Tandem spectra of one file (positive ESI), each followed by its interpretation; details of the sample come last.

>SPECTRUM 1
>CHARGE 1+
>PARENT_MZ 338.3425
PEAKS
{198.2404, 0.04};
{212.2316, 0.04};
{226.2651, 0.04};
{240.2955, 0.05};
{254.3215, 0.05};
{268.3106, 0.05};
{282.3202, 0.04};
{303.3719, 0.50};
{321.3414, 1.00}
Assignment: Ion formula probably C22H44NO+. RT = 13.7 min

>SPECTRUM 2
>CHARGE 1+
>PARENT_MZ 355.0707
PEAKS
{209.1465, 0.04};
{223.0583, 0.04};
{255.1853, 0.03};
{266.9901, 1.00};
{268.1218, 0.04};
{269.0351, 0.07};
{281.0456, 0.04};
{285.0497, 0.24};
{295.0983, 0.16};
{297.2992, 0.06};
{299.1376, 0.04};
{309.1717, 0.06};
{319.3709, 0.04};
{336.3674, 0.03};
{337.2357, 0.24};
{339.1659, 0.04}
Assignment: Likely inorganic or metal-containing ion. This scan alone may not settle the call. RT = 13.7 min

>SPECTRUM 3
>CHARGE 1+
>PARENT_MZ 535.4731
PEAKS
{93.0699, 0.05} <C7H9+>;
{95.0855, 0.32} <C7H11+>;
{97.1013, 0.17} <C7H13+>;
{107.0858, 0.06} <C8H11+>;
{109.1014, 0.38} <C8H13+>;
{111.0808, 0.03} <C7H11O+>;
{111.1170, 0.10} <C8H15+>;
{114.0670, 0.02};
{121.1015, 0.27} <C9H13+>;
{123.1171, 0.16} <C9H15+>;
{133.0834, 0.34};
{135.1172, 0.22} <C10H15+>;
{137.1053, 0.01};
{137.1331, 0.05} <C10H17+>;
{149.1329, 0.06} <C11H17+>;
{151.1482, 0.02} <C11H19+>;
{153.1278, 0.03} <C10H17O+>;
{163.1494, 0.01};
{165.1643, 0.02} <C12H21+>;
{191.1799, 0.15} <C14H23+>;
{197.1351, 0.01};
{209.1906, 0.21} <C14H25O+>;
{235.1062, 0.02};
{235.2433, 0.02} <C17H31+>;
{253.2532, 0.11} <C17H33O+>;
{278.7675, 0.01};
{492.5145, 0.01};
{535.4742, 1.00} <precursor>
Assignment: Ion formula probably C34H63O4+. RT = 13.7 min

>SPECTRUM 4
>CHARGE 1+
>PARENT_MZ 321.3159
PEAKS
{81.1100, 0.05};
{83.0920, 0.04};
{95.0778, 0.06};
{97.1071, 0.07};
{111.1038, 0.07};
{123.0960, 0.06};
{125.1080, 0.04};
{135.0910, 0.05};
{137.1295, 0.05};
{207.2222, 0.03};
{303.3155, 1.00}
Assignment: Ion formula probably C22H41O+. Another ion of the same compound would help confirm this. Some main peaks are unassigned, so the spectrum may be mixed. RT = 13.8 min

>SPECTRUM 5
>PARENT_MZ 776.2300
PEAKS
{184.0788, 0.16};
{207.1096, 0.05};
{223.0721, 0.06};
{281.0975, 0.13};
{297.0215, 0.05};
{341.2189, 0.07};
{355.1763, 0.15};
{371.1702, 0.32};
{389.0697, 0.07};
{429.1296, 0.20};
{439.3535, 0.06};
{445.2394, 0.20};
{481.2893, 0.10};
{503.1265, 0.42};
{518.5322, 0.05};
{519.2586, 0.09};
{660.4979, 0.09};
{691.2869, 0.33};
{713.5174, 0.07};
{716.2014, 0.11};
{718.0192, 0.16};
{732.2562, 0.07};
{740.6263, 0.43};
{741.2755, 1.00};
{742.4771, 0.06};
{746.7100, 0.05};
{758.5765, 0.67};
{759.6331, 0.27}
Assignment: Likely siloxane background ion. This scan alone may not settle the call. RT = 13.9 min

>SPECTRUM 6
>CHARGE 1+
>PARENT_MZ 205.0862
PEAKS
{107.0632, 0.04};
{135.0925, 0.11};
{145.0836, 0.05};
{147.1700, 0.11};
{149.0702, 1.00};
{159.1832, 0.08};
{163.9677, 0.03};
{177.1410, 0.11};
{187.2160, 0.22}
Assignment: Ion formula probably C12H13O3+. This scan alone may not settle the call. Some main peaks are unassigned, so the spectrum may be mixed. RT = 14.0 min

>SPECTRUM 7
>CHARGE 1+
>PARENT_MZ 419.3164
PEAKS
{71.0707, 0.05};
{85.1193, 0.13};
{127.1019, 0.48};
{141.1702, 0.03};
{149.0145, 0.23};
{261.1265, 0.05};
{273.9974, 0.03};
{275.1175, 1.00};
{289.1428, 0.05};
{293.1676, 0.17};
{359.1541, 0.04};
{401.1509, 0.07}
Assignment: Ion formula probably C26H43O4+. This scan alone may not settle the call. Some main peaks are unassigned, so the spectrum may be mixed. RT = 14.0 min

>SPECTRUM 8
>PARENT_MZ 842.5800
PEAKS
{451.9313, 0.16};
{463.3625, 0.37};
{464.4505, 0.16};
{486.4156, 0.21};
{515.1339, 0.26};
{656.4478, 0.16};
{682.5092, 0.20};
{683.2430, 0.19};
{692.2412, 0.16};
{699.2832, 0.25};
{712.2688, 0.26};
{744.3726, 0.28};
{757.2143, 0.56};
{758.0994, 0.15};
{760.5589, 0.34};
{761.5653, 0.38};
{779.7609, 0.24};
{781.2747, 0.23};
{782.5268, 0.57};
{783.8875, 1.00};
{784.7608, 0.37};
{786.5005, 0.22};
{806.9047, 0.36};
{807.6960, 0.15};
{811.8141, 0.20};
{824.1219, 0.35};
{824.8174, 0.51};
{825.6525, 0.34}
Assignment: Ion formula probably C50H76N5O6+. Another ion of the same compound would help confirm this. RT = 14.2 min

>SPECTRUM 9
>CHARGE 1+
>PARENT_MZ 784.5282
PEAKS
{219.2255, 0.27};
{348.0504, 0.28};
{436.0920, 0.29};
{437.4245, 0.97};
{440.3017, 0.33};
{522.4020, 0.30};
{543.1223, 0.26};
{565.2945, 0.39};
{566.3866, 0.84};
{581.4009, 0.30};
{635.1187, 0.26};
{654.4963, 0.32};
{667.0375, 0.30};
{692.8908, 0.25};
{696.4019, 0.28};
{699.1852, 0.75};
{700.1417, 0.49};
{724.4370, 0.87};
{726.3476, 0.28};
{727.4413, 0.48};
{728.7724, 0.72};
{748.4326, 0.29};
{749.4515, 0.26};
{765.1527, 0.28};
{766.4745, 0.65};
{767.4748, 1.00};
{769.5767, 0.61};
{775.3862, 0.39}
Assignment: Ion formula probably C48H70N3O6+. Another ion of the same compound would help confirm this. Some main peaks are unassigned, so the spectrum may be mixed. RT = 14.3 min

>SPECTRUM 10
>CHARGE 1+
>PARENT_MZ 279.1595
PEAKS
{149.0237, 1.00} <C8H5O3+>;
{279.1574, 0.07} <precursor>
Assignment: Likely formula C16H22O4 ([M+H]+, ion C16H23O4+). Class: Benzene and substituted derivatives. RT = 14.3 min.
Chance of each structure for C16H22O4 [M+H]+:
  Dibutyl phthalate, CCCCOC(=O)c1ccccc1C(=O)OCCCC (0.34)
  Diisobutyl phthalate, CC(C)COC(=O)c1ccccc1C(=O)OCC(C)C (0.07)
  Octyl hydrogen phthalate, CCCCCCCCOC(=O)c1ccccc1C(=O)O (0.06)
  other (0.53)

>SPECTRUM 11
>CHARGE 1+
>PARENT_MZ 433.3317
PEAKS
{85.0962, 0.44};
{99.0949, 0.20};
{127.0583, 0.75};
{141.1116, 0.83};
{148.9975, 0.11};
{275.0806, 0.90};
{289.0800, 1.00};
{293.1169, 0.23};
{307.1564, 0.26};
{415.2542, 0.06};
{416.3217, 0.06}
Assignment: Ion formula probably C27H45O4+. This scan alone may not settle the call. Some main peaks are unassigned, so the spectrum may be mixed. RT = 14.4 min

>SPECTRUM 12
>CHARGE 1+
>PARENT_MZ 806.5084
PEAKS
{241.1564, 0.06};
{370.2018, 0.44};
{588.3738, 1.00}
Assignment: Ion formula probably C48H69N3NaO6+. This scan alone may not settle the call. RT = 14.4 min

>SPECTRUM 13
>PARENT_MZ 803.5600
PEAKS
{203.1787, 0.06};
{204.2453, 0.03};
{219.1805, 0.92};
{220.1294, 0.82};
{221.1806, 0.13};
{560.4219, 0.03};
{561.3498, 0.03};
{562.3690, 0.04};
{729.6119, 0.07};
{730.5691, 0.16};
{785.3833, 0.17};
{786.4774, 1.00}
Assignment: Ion formula probably C48H73N4O6+. The selected precursor is its M+2 isotope peak. RT = 14.4 min

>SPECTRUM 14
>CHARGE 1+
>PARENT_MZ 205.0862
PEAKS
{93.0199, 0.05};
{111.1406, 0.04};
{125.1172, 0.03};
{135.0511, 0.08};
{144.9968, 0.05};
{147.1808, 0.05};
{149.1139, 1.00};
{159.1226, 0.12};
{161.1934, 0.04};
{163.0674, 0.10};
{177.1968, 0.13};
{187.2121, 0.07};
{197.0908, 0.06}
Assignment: Ion formula probably C12H13O3+. This scan alone may not settle the call. Some main peaks are unassigned, so the spectrum may be mixed. RT = 14.5 min

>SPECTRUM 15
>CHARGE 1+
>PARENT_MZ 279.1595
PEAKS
{149.0237, 1.00} <C8H5O3+>;
{279.1568, 0.07} <precursor>
Assignment: Tentatively Dibutyl phthalate, CCCCOC(=O)c1ccccc1C(=O)OCCCC or a related isomer (C16H22O4, [M+H]+). Class: Benzene and substituted derivatives. RT = 14.7 min.
Chance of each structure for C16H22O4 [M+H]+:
  Dibutyl phthalate, CCCCOC(=O)c1ccccc1C(=O)OCCCC (0.37)
  Octyl hydrogen phthalate, CCCCCCCCOC(=O)c1ccccc1C(=O)O (0.07)
  Diisobutyl phthalate, CC(C)COC(=O)c1ccccc1C(=O)OCC(C)C (0.06)
  other (0.50)

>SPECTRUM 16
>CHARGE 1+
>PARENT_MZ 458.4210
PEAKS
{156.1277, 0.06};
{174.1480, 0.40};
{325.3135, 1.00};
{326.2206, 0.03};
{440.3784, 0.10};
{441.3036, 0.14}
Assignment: Ion formula probably C27H56NO4+. This scan alone may not settle the call. RT = 14.9 min

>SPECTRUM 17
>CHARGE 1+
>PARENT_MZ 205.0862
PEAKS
{83.1086, 0.04};
{135.0034, 0.08};
{145.0883, 0.11};
{149.0236, 1.00} <C8H5O3+ (loss of C4H8)>;
{161.1246, 0.05};
{164.0750, 0.05};
{187.1378, 0.30};
{203.1816, 0.03}
Assignment: Likely formula C12H12O3 ([M+H]+, ion C12H13O3+). RT = 15.0 min

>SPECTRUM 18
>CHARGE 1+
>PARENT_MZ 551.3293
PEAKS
{327.0789, 0.03};
{383.1421, 0.29} <C22H24O4P+>;
{439.2047, 1.00} <C26H32O4P+>;
{495.2676, 0.16} <C30H40O4P+ (loss of C4H8)>
Assignment: [M+H]+ of C34H47O4P; best candidate, uncertain: bis(2,4-ditert-butylphenyl) phenyl phosphate, CC(C)(C)c1ccc(OP(=O)(Oc2ccccc2)Oc2ccc(C(C)(C)C)cc2C(C)(C)C)c(C(C)(C)C)c1. Class: Organic phosphoric acids and derivatives. RT = 15.0 min.
Chance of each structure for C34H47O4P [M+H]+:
  bis(2,4-ditert-butylphenyl) phenyl phosphate, CC(C)(C)c1ccc(OP(=O)(Oc2ccccc2)Oc2ccc(C(C)(C)C)cc2C(C)(C)C)c(C(C)(C)C)c1 (0.55)
  other (0.45)

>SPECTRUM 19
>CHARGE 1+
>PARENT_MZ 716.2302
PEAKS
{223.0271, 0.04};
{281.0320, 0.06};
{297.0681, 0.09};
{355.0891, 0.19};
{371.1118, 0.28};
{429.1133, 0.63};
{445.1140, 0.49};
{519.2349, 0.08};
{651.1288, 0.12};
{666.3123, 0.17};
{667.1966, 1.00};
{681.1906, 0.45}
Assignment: Likely siloxane background ion. This scan alone may not settle the call. RT = 15.1 min

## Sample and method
Source: Homo sapiens
MS platform: LTQ Velos ETD
Sample metadata: method: lipidomics LC-MS/MS positive mode; material: cerebrospinal fluid; clinical group: reference population (no known metabolic disease)
Study: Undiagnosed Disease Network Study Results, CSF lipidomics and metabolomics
